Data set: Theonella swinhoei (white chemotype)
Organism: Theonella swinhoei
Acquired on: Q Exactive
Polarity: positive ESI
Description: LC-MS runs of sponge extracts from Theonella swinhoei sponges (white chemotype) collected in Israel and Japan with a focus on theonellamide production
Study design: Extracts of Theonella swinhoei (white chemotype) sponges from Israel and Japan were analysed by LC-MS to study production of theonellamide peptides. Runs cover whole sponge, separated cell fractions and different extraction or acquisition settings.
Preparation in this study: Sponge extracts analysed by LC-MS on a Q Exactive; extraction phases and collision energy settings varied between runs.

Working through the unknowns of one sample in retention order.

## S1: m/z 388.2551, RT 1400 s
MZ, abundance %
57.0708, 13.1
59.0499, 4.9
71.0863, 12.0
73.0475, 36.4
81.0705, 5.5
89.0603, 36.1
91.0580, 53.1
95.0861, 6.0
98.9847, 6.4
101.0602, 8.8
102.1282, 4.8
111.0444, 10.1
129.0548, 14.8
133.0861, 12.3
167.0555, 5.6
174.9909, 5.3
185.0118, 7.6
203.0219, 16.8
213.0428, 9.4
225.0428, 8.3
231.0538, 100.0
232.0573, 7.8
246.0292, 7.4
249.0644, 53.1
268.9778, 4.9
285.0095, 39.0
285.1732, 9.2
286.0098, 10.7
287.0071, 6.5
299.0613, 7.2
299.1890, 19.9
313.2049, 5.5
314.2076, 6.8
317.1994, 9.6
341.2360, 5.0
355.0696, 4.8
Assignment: By mass alone: 133.0861 C6H13O3+, 129.0548 C6H9O3+, 111.0444 C6H7O2+, 101.0602 C5H9O2+, 95.0861 C7H11+, 89.0603 C4H9O2+, 81.0705 C6H9+, 71.0863 C5H11+. Formula: undetermined. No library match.

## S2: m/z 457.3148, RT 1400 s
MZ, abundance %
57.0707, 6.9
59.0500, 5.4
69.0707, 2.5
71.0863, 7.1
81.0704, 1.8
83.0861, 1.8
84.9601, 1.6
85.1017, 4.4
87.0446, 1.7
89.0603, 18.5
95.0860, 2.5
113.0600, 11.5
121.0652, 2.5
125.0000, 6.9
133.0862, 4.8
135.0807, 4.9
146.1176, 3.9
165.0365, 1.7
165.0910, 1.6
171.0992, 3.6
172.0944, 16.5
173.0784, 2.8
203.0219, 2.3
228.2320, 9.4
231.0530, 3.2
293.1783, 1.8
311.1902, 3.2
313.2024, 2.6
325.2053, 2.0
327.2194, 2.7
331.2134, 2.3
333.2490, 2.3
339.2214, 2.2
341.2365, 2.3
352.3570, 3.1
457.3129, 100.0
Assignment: By mass alone: 135.0807 C9H11O+, 133.0862 C6H13O3+, 121.0652 C8H9O+, 113.0600 C6H9O2+, 95.0860 C7H11+, 89.0603 C4H9O2+, 87.0446 C4H7O2+, 85.1017 C6H13+, 83.0861 C6H11+, 81.0704 C6H9+, 71.0863 C5H11+, 69.0707 C5H9+, 59.0500 C3H7O+, 57.0707 C4H9+. Formula: undetermined. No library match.

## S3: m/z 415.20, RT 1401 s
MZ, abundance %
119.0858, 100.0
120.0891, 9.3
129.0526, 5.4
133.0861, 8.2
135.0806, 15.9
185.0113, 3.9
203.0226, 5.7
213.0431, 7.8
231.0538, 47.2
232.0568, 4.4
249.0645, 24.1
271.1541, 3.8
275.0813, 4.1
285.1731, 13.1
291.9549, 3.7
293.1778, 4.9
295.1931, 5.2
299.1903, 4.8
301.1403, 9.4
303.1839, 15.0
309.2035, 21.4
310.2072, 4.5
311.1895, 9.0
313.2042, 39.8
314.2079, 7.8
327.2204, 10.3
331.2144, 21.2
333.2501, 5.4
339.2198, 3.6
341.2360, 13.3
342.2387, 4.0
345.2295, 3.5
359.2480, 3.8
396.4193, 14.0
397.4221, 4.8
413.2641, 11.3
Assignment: Probably not a sample metabolite as such: calcium adduct ion, CaC17H33N3O6+. (p = 0.58)

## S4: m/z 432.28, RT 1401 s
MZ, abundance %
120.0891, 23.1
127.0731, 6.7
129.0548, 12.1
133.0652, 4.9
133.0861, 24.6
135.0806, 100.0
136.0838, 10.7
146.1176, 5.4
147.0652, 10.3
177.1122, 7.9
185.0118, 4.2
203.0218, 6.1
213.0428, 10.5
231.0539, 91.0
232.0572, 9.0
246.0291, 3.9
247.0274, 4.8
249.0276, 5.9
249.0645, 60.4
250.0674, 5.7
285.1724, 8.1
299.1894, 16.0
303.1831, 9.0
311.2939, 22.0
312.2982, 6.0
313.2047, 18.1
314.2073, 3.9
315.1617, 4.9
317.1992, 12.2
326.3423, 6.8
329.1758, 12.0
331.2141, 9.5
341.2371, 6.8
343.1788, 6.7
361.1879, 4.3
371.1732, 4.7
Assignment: By mass alone: 133.0861 C6H13O3+, 129.0548 C6H9O3+. Formula: undetermined. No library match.

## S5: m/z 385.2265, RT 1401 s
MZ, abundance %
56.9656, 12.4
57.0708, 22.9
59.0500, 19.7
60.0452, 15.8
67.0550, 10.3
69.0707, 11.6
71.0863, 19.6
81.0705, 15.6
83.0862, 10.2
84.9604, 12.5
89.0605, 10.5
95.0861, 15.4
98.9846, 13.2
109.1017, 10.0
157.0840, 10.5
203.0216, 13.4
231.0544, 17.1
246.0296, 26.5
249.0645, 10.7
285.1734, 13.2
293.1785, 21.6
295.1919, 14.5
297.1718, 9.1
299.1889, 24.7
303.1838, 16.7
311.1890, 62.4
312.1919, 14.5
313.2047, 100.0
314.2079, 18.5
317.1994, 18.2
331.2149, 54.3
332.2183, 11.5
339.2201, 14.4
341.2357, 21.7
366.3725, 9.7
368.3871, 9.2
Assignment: By mass alone: 109.1017 C8H13+, 95.0861 C7H11+, 89.0605 C4H9O2+, 83.0862 C6H11+, 81.0705 C6H9+, 71.0863 C5H11+, 69.0707 C5H9+, 67.0550 C5H7+, 60.0452 C2H6NO+, 59.0500 C3H7O+. Formula: undetermined. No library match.

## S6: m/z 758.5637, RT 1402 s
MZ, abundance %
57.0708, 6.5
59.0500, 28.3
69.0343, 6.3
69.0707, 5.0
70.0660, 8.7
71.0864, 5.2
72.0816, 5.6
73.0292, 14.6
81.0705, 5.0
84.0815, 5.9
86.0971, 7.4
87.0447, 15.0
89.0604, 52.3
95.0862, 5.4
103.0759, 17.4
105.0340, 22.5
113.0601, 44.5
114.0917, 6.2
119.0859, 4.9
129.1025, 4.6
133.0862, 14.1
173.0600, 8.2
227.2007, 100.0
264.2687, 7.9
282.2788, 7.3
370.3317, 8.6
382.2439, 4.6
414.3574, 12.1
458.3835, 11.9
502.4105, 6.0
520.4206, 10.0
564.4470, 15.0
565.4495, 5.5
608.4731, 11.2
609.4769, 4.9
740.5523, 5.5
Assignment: By mass alone: 133.0862 C6H13O3+, 114.0917 C6H12NO+, 113.0601 C6H9O2+, 103.0759 C5H11O2+, 95.0862 C7H11+, 89.0604 C4H9O2+, 87.0447 C4H7O2+, 86.0971 C5H12N+, 84.0815 C5H10N+, 73.0292 C3H5O2+, 72.0816 C4H10N+, 71.0864 C5H11+, 70.0660 C4H8N+, 69.0343 C4H5O+. Formula: undetermined. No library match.

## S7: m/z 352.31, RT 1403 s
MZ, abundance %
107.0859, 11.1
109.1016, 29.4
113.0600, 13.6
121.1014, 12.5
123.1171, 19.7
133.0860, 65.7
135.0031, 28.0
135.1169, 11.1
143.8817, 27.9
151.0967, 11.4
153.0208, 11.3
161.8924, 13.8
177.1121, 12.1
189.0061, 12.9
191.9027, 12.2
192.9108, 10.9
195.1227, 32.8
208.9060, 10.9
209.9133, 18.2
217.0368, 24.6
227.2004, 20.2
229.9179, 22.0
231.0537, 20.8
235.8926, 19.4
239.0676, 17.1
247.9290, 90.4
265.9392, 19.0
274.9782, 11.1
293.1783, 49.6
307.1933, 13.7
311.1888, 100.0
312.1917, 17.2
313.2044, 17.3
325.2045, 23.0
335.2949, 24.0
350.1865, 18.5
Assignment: By mass alone: 135.1169 C10H15+, 123.1171 C9H15+, 121.1014 C9H13+, 113.0600 C6H9O2+, 109.1016 C8H13+, 107.0859 C8H11+. Formula: undetermined. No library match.

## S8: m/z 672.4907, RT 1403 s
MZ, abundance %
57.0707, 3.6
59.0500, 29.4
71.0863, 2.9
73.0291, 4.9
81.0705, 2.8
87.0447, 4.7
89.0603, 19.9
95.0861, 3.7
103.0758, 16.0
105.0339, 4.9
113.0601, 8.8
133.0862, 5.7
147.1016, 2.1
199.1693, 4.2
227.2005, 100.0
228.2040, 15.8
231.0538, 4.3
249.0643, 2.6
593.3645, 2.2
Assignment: By mass alone: 133.0862 C6H13O3+, 113.0601 C6H9O2+, 103.0758 C5H11O2+, 89.0603 C4H9O2+, 59.0500 C3H7O+. Formula: undetermined. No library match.

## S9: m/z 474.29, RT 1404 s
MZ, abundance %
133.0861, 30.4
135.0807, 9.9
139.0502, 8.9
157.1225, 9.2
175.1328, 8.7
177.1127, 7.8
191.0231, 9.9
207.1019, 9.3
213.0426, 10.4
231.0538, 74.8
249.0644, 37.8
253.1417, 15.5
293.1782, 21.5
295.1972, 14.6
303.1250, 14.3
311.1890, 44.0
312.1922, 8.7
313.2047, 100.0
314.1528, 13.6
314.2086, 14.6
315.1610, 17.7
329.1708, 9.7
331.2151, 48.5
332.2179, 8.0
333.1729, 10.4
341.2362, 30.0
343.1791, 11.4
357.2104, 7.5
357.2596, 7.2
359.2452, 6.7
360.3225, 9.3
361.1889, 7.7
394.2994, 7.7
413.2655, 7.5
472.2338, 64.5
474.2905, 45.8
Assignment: By mass alone: 139.0502 C6H7N2O2+, 135.0807 C9H11O+, 133.0861 C6H13O3+. Formula: undetermined. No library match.

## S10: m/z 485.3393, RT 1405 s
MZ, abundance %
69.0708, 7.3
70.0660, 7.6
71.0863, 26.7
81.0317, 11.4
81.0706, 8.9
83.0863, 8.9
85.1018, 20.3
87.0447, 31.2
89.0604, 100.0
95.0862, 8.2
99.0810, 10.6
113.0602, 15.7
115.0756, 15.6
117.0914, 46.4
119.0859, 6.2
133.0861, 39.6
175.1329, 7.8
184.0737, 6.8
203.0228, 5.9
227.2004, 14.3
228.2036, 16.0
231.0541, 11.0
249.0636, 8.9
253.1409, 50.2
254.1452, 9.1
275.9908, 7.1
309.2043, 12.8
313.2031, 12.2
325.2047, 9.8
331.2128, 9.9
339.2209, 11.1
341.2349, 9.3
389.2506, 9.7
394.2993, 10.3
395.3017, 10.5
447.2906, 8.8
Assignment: By mass alone: 133.0861 C6H13O3+, 119.0859 C9H11+, 117.0914 C6H13O2+, 115.0756 C6H11O2+, 113.0602 C6H9O2+, 99.0810 C6H11O+, 95.0862 C7H11+, 89.0604 C4H9O2+, 87.0447 C4H7O2+, 85.1018 C6H13+, 83.0863 C6H11+, 81.0706 C6H9+, 71.0863 C5H11+, 70.0660 C4H8N+, 69.0708 C5H9+. Formula: undetermined. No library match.

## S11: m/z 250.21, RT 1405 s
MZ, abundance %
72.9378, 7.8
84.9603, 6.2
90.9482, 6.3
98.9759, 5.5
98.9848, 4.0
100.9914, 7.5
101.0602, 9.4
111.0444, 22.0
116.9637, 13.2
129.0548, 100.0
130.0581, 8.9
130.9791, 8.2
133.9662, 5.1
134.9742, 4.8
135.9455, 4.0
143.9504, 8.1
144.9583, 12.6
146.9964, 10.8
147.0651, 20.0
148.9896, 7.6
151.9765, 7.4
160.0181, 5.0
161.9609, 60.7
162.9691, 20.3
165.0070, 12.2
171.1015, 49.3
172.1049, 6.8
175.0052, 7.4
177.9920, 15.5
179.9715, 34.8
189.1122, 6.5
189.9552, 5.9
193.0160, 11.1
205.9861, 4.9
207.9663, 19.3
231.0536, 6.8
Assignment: Formula: undetermined. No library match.

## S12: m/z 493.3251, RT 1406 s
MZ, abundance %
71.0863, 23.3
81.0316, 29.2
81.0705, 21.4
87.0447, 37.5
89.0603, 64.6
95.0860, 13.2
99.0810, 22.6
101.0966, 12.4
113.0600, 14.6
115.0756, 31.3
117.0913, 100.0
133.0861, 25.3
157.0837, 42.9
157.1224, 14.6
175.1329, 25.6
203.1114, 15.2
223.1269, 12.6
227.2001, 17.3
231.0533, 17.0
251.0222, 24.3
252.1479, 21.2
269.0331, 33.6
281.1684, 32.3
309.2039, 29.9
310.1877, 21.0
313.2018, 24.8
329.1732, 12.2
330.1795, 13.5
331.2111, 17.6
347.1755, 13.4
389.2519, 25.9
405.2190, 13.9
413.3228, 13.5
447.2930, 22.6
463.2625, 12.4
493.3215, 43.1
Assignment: By mass alone: 133.0861 C6H13O3+, 117.0913 C6H13O2+, 115.0756 C6H11O2+, 113.0600 C6H9O2+, 101.0966 C6H13O+, 99.0810 C6H11O+, 95.0860 C7H11+, 89.0603 C4H9O2+, 87.0447 C4H7O2+, 81.0705 C6H9+, 71.0863 C5H11+. Formula: undetermined. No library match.

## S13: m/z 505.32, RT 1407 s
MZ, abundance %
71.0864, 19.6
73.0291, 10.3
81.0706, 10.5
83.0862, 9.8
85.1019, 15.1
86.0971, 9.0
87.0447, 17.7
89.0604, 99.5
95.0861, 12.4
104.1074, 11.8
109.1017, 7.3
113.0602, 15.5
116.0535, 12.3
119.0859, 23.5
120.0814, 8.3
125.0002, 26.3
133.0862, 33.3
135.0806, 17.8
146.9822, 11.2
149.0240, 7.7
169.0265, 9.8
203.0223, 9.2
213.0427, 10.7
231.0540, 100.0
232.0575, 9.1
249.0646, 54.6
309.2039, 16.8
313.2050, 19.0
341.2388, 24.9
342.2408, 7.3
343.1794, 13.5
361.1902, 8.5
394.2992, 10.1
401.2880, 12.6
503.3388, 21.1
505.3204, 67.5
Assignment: By mass alone: 135.0806 C9H11O+, 133.0862 C6H13O3+, 120.0814 C8H10N+, 119.0859 C9H11+, 113.0602 C6H9O2+, 109.1017 C8H13+, 104.1074 C5H14NO+, 95.0861 C7H11+, 89.0604 C4H9O2+, 87.0447 C4H7O2+, 86.0971 C5H12N+, 85.1019 C6H13+, 83.0862 C6H11+, 81.0706 C6H9+, 73.0291 C3H5O2+, 71.0864 C5H11+. Formula: undetermined. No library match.

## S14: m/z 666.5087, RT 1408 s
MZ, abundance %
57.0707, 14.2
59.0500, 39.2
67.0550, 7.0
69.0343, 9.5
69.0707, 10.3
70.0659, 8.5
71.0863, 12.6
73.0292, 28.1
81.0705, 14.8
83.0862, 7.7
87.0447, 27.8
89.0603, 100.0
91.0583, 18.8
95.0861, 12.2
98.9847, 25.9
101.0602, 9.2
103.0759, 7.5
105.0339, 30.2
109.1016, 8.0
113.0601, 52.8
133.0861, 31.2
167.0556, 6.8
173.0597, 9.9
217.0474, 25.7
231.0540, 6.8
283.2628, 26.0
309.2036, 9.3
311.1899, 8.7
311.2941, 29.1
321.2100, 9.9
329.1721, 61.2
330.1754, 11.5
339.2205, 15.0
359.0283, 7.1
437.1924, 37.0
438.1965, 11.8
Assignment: By mass alone: 133.0861 C6H13O3+, 113.0601 C6H9O2+, 109.1016 C8H13+, 103.0759 C5H11O2+, 101.0602 C5H9O2+, 95.0861 C7H11+, 89.0603 C4H9O2+, 87.0447 C4H7O2+, 83.0862 C6H11+, 81.0705 C6H9+, 73.0292 C3H5O2+, 71.0863 C5H11+, 70.0659 C4H8N+, 69.0707 C5H9+, 69.0343 C4H5O+, 67.0550 C5H7+, 59.0500 C3H7O+, 57.0707 C4H9+. Formula: undetermined. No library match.

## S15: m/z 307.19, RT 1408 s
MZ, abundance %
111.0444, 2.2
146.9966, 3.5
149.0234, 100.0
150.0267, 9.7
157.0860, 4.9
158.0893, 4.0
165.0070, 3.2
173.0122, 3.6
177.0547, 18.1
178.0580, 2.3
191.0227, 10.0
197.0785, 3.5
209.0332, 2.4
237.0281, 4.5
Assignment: Formula: undetermined. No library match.

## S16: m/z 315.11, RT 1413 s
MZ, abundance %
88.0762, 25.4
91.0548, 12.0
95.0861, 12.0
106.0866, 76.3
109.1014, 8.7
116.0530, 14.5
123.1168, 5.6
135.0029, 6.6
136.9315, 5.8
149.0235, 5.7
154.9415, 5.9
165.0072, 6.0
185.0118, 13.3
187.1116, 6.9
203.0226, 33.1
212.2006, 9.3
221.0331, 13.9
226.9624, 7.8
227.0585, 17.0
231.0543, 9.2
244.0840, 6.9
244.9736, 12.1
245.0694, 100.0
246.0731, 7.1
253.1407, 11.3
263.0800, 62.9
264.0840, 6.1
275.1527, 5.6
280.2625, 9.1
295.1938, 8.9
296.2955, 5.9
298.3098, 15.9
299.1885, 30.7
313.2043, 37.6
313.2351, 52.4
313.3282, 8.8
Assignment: By mass alone: 123.1168 C9H15+, 109.1014 C8H13+, 106.0866 C4H12NO2+, 95.0861 C7H11+, 91.0548 C7H7+, 88.0762 C4H10NO+. Formula: undetermined. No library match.
